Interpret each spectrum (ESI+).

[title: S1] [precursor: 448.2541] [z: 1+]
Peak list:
57.0705 [9] <C4H9+>
72.8905 [2]
74.0970 [100] <C4H12N+>
75.1003 [3]
107.0854 [3]
119.0855 [3]
133.1012 [2]
145.1011 [4] <C11H13+>
147.1160 [4]
149.0960 [3]
157.1007 [3]
159.1164 [5] <C12H15+>
161.1315 [6]
171.1171 [4]
173.1329 [18] <C13H17+>
189.1268 [3]
190.8965 [3]
199.1487 [3]
208.8465 [3]
217.7882 [17]
303.3403 [4]
Call: Tentative composition C21H38NO9+. This ion alone may not settle the call. Eluted at 5.9 min.

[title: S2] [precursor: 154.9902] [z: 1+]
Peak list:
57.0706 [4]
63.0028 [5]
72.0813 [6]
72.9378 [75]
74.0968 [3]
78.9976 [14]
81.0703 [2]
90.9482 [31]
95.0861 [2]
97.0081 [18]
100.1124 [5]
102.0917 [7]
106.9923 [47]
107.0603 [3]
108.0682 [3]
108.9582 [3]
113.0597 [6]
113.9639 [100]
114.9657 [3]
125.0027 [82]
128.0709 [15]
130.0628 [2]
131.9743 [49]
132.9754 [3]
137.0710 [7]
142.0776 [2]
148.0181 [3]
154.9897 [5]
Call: Likely iron adduct ion: FeC4H7N2O+. Eluted at 5.9 min.

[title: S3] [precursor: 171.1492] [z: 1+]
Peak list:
55.0551 [13] <C4H7+>
57.0342 [54] <C3H5O+>
72.0450 [98] <C3H6NO+>
83.0860 [26] <C6H11+>
87.0442 [5]
88.9527 [5]
89.0715 [100] <C3H9N2O+>
90.9035 [15]
97.0075 [6]
105.0547 [6]
118.0652 [7]
122.0195 [16]
131.0855 [26]
131.9297 [19]
132.0034 [6]
132.0650 [6]
132.0806 [27]
143.0858 [6]
145.0885 [6]
145.1006 [13]
146.0813 [36]
148.9774 [15]
149.9406 [30]
150.0144 [25]
156.0925 [5]
158.1093 [6]
159.1040 [7]
171.1492 [85] <precursor>
Call: C9H19N2O+; most likely C9H18N2O as [M+H]+. No structure assigned. Eluted at 5.9 min.

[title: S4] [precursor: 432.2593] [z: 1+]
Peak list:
57.0707 [19] <C4H9+>
69.0706 [7] <C5H9+>
71.0860 [12] <C5H11+>
74.0970 [100] <C4H12N+>
75.1000 [3]
80.9483 [4]
89.0601 [6] <C4H9O2+>
107.0857 [16] <C8H11+>
109.1017 [6] <C8H13+>
119.0854 [8] <C9H11+>
121.1011 [16]
133.1011 [11]
135.1159 [4]
149.0233 [6] <C8H5O3+>
151.1116 [15] <C10H15O+>
157.0870 [5] <C8H13O3+>
157.1015 [4]
159.1169 [12] <C12H15+>
161.1322 [9] <C12H17+>
163.1489 [6] <C12H19+>
173.1338 [4] <C13H17+>
177.1281 [4]
199.0969 [4]
223.1698 [4]
285.1852 [4] <C19H25O2+>
307.1501 [8]
333.1672 [8]
373.1990 [6]
Call: Tentative composition C21H38NO8+. Eluted at 5.9 min.

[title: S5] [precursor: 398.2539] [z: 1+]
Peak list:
57.0706 [10] <C4H9+>
74.0970 [100]
81.0699 [6] <C6H9+>
93.0700 [11] <C7H9+>
95.9734 [5]
107.0855 [17] <C8H11+>
119.0861 [12] <C9H11+>
121.1012 [6]
135.1171 [25] <C10H15+>
136.1191 [6]
139.1108 [5]
145.1012 [5] <C11H13+>
147.1168 [5] <C11H15+>
161.1327 [29] <C12H17+>
163.1118 [6] <C11H15O+>
173.1325 [10] <C13H17+>
181.0855 [10] <C10H13O3+>
220.8295 [16]
289.1771 [5]
Call: Tentative composition C21H36NO6+. This ion alone may not settle the call. Eluted at 5.9 min.

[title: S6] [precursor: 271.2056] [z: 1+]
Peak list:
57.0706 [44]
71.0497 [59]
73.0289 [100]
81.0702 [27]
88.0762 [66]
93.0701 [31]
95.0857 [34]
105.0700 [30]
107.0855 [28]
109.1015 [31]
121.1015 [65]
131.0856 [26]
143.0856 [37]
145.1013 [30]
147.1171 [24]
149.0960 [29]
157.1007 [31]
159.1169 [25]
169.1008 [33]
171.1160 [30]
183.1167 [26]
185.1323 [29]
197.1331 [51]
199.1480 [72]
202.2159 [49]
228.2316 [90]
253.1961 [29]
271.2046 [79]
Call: Neutral losses: H2O to 253.1961. Small ions: 159.1169 C12H15+, 149.0960 C10H13O+, 147.1171 C11H15+, 145.1013 C11H13+, 143.0856 C11H11+, 131.0856 C10H11+, 109.1015 C8H13+, 107.0855 C8H11+, 105.0700 C8H9+, 95.0857 C7H11+, 93.0701 C7H9+, 81.0702 C6H9+, 71.0497 C4H7O+. Eluted at 5.9 min.

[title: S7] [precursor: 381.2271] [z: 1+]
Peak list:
74.0970 [100]
93.0704 [14] <C7H9+>
95.0861 [14] <C7H11+>
105.0704 [11] <C8H9+>
107.0858 [61] <C8H11+>
109.1017 [17] <C8H13+>
119.0857 [18] <C9H11+>
121.1014 [23]
125.0599 [17] <C7H9O2+>
133.1010 [28]
135.0803 [37] <C9H11O+>
135.1169 [88] <C10H15+>
136.1202 [13]
147.1168 [11] <C11H15+>
151.1120 [42] <C10H15O+>
161.1329 [25] <C12H17+>
173.1323 [30] <C13H17+>
181.0857 [98] <C10H13O3+>
181.1223 [13] <C11H17O2+>
189.1263 [11]
195.1017 [64] <C11H15O3+>
195.1378 [13] <C12H19O2+>
218.2486 [31]
221.1170 [12] <C13H17O3+>
285.1852 [26] <C19H25O2+>
303.1958 [36] <C19H27O3+>
313.1788 [13]
363.2159 [18]
Call: C21H33O6+; most likely C21H32O6 as [M+H]+. No structure assigned. Eluted at 5.9 min.

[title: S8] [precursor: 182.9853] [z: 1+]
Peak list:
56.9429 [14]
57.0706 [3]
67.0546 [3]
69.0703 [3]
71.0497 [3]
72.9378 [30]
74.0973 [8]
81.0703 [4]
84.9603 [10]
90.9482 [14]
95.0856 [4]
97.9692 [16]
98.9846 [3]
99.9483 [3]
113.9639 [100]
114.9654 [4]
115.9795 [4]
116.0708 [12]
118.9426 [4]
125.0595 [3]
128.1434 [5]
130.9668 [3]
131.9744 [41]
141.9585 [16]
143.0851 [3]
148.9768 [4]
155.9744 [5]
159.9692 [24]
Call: Reads as inorganic or metal-containing ion. Eluted at 5.9 min.

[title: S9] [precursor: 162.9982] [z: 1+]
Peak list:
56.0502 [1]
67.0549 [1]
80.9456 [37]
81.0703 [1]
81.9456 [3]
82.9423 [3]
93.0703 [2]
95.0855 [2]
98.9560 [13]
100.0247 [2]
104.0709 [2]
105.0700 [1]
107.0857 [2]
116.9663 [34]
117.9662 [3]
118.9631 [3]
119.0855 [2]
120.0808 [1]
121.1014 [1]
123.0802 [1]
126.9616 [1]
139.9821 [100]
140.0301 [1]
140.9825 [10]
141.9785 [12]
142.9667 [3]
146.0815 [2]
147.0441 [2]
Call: Reads as inorganic or metal-containing ion. Eluted at 6.0 min.

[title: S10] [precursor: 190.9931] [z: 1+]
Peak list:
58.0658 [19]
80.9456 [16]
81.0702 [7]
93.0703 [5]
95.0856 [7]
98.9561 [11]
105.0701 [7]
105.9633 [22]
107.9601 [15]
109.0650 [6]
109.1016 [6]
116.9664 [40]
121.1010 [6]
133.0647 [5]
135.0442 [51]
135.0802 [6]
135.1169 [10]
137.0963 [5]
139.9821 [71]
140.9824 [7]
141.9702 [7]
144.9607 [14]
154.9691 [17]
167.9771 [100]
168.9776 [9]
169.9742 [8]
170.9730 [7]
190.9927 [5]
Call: Reads as inorganic or metal-containing ion. Eluted at 6.0 min.

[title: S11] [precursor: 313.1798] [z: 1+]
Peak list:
74.0971 [10]
81.0701 [4] <C6H9+>
93.0703 [4] <C7H9+>
95.0857 [5] <C7H11+>
107.0859 [5] <C8H11+>
109.1011 [4] <C8H13+>
131.0853 [6] <C10H11+>
145.0643 [7] <C10H9O+>
157.1009 [10] <C12H13+>
159.0805 [100] <C11H11O+>
159.1165 [4]
160.0844 [13]
161.0965 [4]
171.0802 [5] <C12H11O+>
171.1169 [4] <C13H15+>
185.0960 [44] <C13H13O+>
186.0994 [7]
187.1124 [9] <C13H15O+>
197.0954 [6]
211.1123 [9] <C15H15O+>
212.1426 [6]
213.1266 [5]
225.1276 [4]
252.1506 [6]
255.1734 [9]
267.1741 [11] <C19H23O+>
269.1897 [5] <C19H25O+>
313.1794 [76] <precursor>
Call: C20H25O3+; most likely C20H24O3 as [M+H]+. No structure assigned. Class: Prenol lipids. Eluted at 6.0 min.
Candidates, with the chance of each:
- C=C(C)c1ccc2c(c1)C(=O)CC1C(C)(C(=O)O)CCCC21C as [M+H]+ (in silico) 9%
- 15-Hydroxy-7-oxodehydroabietic acid, CC(C)(O)c1ccc2c(c1)C(=O)CC1C(C)(C(=O)O)CCCC21C as [M+H-H2O]+ 8%
- something else 83%

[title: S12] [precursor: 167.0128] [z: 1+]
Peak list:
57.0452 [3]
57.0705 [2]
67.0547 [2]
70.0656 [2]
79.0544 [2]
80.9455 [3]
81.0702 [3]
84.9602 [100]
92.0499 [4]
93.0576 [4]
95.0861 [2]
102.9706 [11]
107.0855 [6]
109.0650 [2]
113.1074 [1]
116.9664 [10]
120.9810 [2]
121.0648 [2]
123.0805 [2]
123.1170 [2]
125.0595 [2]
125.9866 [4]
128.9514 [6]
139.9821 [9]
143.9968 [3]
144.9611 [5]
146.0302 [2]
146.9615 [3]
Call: Reads as inorganic or metal-containing ion. Eluted at 6.0 min.

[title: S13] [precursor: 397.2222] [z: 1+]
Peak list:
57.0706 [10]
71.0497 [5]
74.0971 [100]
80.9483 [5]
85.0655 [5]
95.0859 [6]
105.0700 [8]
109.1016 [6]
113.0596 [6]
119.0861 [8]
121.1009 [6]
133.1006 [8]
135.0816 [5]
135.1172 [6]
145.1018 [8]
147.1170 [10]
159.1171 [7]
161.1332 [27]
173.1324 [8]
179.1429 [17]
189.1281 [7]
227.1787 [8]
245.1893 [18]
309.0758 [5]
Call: Tentative composition C21H33O7+. This ion alone may not settle the call. Much of the strong signal is not assigned to this ion. Eluted at 6.0 min.

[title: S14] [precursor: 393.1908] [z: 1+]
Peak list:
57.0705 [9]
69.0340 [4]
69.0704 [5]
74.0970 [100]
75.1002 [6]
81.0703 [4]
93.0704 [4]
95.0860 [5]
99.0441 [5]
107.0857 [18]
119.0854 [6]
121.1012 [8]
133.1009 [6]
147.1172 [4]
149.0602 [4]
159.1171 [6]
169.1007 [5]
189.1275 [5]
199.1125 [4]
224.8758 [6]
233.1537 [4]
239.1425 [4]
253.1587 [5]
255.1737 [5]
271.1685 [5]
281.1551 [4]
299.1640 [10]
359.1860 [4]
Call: C21H29O7+; most likely C21H28O7 as [M+H]+. No structure assigned. Much of the strong signal is not assigned to this ion. Eluted at 6.0 min.

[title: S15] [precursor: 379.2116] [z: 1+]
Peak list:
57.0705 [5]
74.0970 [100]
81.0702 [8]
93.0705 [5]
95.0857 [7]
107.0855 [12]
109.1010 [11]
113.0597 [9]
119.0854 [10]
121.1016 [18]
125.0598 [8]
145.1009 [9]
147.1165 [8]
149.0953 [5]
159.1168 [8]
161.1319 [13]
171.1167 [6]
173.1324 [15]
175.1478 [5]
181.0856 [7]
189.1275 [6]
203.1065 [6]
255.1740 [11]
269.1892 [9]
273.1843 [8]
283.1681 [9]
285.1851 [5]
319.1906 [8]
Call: C21H31O6+; most likely C21H30O6 as [M+H]+. No structure assigned. Much of the strong signal is not assigned to this ion. Eluted at 6.0 min.

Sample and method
Source given for the study: environmental samples
Acquired on: Q Exactive HF
Study design: Non-targeted LC-MS/MS profiling of the soil metabolome from a forest, sampled. The runs are soil samples with blanks and pooled QC; no treatment groups are defined.
Preparation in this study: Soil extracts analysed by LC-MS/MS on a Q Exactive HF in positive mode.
Method: positive mode LC-MS/MS, Q Exactive HF
Setting: forest
Material: forest soil
Project: Tuebingen Forest Soil Meta-Metabolome
Repository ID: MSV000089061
